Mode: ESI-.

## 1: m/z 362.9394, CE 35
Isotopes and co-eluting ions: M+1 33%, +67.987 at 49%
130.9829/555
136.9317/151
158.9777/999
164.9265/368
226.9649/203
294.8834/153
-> Reads as inorganic or metal-containing ion. It comes off at 641 s.

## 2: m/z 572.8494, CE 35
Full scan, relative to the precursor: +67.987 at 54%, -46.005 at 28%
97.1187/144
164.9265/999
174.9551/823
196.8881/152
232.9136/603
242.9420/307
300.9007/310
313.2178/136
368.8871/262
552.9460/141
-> Reads as inorganic or metal-containing ion. It comes off at 640 s.

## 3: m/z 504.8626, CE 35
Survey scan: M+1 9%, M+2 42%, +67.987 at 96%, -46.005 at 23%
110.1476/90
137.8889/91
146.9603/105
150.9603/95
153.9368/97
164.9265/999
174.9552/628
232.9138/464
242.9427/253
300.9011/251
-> Reads as inorganic or metal-containing ion. It comes off at 641 s.

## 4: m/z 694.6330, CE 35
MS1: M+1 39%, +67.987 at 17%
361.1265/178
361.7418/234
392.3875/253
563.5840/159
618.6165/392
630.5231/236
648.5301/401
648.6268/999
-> Composition C43H84NO5-; not identified further. Likely class: Sphingolipids. A better scan would help confirm this. It comes off at 640 s.
Peaks: 392.3875 C26H50NO-; 618.6165 C41H80NO2-; 648.6268 C42H82NO3-

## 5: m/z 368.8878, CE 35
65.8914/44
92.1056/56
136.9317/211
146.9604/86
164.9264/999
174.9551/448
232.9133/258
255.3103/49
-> Reads as inorganic or metal-containing ion. The spectrum may be mixed. It comes off at 643 s.

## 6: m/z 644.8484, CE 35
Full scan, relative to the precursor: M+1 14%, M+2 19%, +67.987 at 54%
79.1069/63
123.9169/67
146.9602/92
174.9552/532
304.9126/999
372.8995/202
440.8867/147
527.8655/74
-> Reads as inorganic or metal-containing ion. It comes off at 642 s.

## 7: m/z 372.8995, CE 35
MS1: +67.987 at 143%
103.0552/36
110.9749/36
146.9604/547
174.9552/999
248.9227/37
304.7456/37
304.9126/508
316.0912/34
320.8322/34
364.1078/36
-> Reads as inorganic or metal-containing ion. It comes off at 641 s.

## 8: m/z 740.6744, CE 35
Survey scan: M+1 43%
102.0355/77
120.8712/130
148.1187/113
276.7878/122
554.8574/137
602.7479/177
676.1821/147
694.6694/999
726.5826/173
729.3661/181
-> Best ion formula, uncertain: C45H90NO6-. It comes off at 643 s.

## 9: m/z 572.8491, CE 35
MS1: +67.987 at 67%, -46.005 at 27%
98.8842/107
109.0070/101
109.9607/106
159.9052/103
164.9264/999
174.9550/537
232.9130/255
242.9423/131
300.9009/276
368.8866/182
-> Reads as inorganic or metal-containing ion. It comes off at 643 s.

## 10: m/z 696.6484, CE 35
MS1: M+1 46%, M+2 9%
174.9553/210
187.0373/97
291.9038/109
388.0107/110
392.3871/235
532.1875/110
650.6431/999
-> Best ion formula, uncertain: C43H86NO5-. Likely class: Sphingolipids. A better scan would help confirm this. It comes off at 642 s.
Peaks: 392.3871 C26H50NO-; 650.6431 C42H84NO3-

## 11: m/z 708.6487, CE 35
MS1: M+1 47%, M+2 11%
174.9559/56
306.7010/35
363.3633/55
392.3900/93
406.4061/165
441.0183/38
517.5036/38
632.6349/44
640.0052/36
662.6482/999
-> A weak lead: Cer 43:1;O2, C43H85NO3, [M+HCOO]-. It comes off at 641 s.
Peaks: 363.3633 C25H47O-; 392.3900 C26H50NO-; 406.4061 C27H52NO-; 632.6349 C42H82NO2-; 662.6482 C43H84NO3-

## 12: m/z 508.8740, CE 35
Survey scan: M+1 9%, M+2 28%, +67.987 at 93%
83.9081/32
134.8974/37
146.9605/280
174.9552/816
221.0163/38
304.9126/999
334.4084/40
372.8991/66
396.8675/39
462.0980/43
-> Reads as inorganic or metal-containing ion. It comes off at 640 s.

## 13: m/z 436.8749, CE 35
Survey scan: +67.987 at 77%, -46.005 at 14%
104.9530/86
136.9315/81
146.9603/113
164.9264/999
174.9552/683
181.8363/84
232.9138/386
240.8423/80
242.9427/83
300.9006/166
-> Reads as inorganic or metal-containing ion. It comes off at 641 s.

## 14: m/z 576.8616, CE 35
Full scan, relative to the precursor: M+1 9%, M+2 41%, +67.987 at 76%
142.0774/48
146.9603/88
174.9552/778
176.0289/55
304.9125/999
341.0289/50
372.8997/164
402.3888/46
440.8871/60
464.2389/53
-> Reads as inorganic or metal-containing ion. It comes off at 643 s.

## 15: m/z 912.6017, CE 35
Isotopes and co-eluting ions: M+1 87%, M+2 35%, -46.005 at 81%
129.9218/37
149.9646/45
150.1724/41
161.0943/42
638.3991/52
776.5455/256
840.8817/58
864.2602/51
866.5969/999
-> Best ion formula, uncertain: C49H87NO12P-. This ion alone may not settle the call. It comes off at 641 s.

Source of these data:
Species: Homo sapiens
Instrument: Obitrap ID-X Tribrid
Material: tibial bone
Clinical group: deceased body donor
Time: 790 days post-mortem
Method: HILIC, negative ESI, metabolomics
Decomposition stage: Skeletonised
Dataset: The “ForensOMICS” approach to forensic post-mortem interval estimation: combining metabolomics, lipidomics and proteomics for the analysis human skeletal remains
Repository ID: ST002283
